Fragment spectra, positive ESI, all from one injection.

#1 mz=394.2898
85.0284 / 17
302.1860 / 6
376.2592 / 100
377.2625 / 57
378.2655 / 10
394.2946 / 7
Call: [M+NH4]+ of C21H33N3O3; best candidate, uncertain: CC(C)(C)C(=O)Nc1cc(NC(=O)C(C)(C)C)cc(NC(=O)C(C)(C)C)c1. The selected precursor is its M+1 isotope peak. Estimated probability 0.54. RT = 4.7 min

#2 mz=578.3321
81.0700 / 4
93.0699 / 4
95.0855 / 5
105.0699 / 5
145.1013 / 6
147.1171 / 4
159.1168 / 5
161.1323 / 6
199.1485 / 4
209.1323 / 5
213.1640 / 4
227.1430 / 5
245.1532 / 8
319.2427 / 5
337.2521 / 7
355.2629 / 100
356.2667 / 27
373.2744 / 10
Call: Likely formula C31H44O9 ([M+NH4]+, ion C31H48NO9+). Estimated probability 0.88. RT = 4.7 min.
Peak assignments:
m/z 373.2744 C24H37O3+
m/z 355.2629 C24H35O2+
m/z 337.2521 C24H33O+
m/z 319.2427 C24H31+
m/z 245.1532 C16H21O2+
m/z 227.1430 C16H19O+
m/z 213.1640 C16H21+
m/z 209.1323 C16H17+
m/z 199.1485 C15H19+
m/z 161.1323 C12H17+
m/z 159.1168 C12H15+
m/z 147.1171 C11H15+
m/z 145.1013 C11H13+
m/z 105.0699 C8H9+
m/z 95.0855 C7H11+
m/z 93.0699 C7H9+
m/z 81.0700 C6H9+
Chance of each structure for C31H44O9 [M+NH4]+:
CC(CCC(=O)O)C1CCC2C3C(O)CC4CC(OC(=O)c5cc(O)c(O)c(O)c5)CCC4(C)C3CC(O)C12C (in silico), p=0.14
none of these, p=0.86

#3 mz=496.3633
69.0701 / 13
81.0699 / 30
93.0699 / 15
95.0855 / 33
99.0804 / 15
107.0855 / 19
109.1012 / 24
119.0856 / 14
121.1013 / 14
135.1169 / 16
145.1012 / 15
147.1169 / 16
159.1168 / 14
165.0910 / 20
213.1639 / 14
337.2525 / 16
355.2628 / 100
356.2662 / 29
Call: Likely formula C28H46O6 ([M+NH4]+, ion C28H50NO6+). Likely class: Steroids and steroid derivatives. Estimated probability 0.96. RT = 4.8 min.
Peak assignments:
m/z 213.1639 C16H21+
m/z 165.0910 C10H13O2+
m/z 159.1168 C12H15+
m/z 147.1169 C11H15+
m/z 145.1012 C11H13+
m/z 135.1169 C10H15+
m/z 121.1013 C9H13+
m/z 119.0856 C9H11+
m/z 109.1012 C8H13+
m/z 107.0855 C8H11+
m/z 99.0804 C6H11O+
m/z 95.0855 C7H11+
m/z 93.0699 C7H9+
m/z 81.0699 C6H9+
m/z 69.0701 C5H9+
Chance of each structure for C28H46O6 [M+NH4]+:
CC(CCC(=O)OCC=CCO)C1CCC2C3C(O)CC4CC(O)CCC4(C)C3CC(O)C12C, p=0.19
CC(CCC(=O)OCC=CCO)C1CCC2C3C(O)C(O)C4CC(O)CCC4(C)C3CCC12C, p=0.11
none of these, p=0.70

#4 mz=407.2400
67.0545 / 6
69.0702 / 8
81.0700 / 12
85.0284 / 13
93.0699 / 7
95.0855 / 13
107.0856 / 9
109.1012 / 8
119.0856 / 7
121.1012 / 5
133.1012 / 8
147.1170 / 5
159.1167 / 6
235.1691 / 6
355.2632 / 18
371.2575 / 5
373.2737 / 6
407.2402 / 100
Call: Best ion formula, uncertain: C21H36NaO6+. The call may need more than this one scan. Estimated probability 0.51. RT = 4.8 min.
Peak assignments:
m/z 407.2402 C21H36NaO6+ (precursor)
m/z 235.1691 C15H23O2+ (C6H13NaO4 lost)
m/z 159.1167 C12H15+
m/z 147.1170 C11H15+
m/z 133.1012 C10H13+
m/z 121.1012 C9H13+
m/z 119.0856 C9H11+
m/z 109.1012 C8H13+
m/z 107.0856 C8H11+
m/z 95.0855 C7H11+
m/z 93.0699 C7H9+
m/z 85.0284 C4H5O2+
m/z 81.0700 C6H9+
m/z 69.0702 C5H9+
m/z 67.0545 C5H7+

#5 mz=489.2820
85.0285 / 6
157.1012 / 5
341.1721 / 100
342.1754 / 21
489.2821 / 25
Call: Fragments with one fitting formula: 157.1012 C12H13+, 85.0285 C4H5O2+. RT = 4.9 min

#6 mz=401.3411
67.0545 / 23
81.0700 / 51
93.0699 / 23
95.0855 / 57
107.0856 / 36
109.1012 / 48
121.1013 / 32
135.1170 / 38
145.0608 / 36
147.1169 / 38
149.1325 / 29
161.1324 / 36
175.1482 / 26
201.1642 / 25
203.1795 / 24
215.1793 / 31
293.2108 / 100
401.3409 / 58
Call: The ion is C27H45O2+. Estimated probability 0.99. RT = 4.9 min.
Peak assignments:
m/z 401.3409 C27H45O2+ (precursor)
m/z 215.1793 C16H23+ (C11H22O2 lost)
m/z 203.1795 C15H23+ (C12H22O2 lost)
m/z 201.1642 C15H21+
m/z 175.1482 C13H19+
m/z 161.1324 C12H17+
m/z 149.1325 C11H17+
m/z 147.1169 C11H15+
m/z 135.1170 C10H15+
m/z 121.1013 C9H13+
m/z 109.1012 C8H13+
m/z 107.0856 C8H11+
m/z 95.0855 C7H11+
m/z 93.0699 C7H9+
m/z 81.0700 C6H9+
m/z 67.0545 C5H7+
Chance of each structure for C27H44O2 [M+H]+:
CC(=CO)C(=O)CCC(C)C1CCC2C3CCC4CCCCC4(C)C3CCC12C, p=0.17
24-oxocholest-25-en-3beta-ol, C=C(C)C(=O)CCC(C)C1CCC2C3CCC4CC(O)CCC4(C)C3CCC12C, p=0.09
CC(C)C(=O)C(=O)CC(C)C1CCC2C3CCC4CCCCC4(C)C3CCC12C, p=0.04
none of these, p=0.70

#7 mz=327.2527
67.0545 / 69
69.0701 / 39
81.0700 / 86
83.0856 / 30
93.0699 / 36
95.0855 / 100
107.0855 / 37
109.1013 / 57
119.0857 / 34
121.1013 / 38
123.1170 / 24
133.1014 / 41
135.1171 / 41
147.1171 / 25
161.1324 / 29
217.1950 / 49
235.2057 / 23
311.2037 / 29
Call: A weak lead: MG 16:2, C19H34O4, [M+H]+. Estimated probability 0.67. RT = 4.9 min.
Peak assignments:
m/z 235.2057 C16H27O+ (C3H8O3 lost)
m/z 217.1950 C16H25+ (C3H10O4 lost)
m/z 161.1324 C12H17+ (C7H18O4 lost)
m/z 147.1171 C11H15+ (C8H20O4 lost)
m/z 135.1171 C10H15+ (C9H20O4 lost)
m/z 133.1014 C10H13+ (C9H22O4 lost)
m/z 123.1170 C9H15+
m/z 121.1013 C9H13+
m/z 119.0857 C9H11+
m/z 109.1013 C8H13+
m/z 107.0855 C8H11+
m/z 95.0855 C7H11+
m/z 93.0699 C7H9+
m/z 83.0856 C6H11+
m/z 81.0700 C6H9+
m/z 69.0701 C5H9+
m/z 67.0545 C5H7+

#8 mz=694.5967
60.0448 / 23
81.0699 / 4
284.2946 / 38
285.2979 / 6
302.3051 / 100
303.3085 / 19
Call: Formula candidates: C42H80NO6+ (score 0.83, explains 82%). If C42H80NO6+: assigned ions: 302.3051 C18H40NO2+, 284.2946 C18H38NO+, 81.0699 C6H9+. RT = 5.0 min

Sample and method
Species: Homo sapiens
Instrument: Q Exactive
Material: stool
Method: positive mode, Q Exactive
Clinical group: schizophrenia
Title: Schizophrenia and aging study
MassIVE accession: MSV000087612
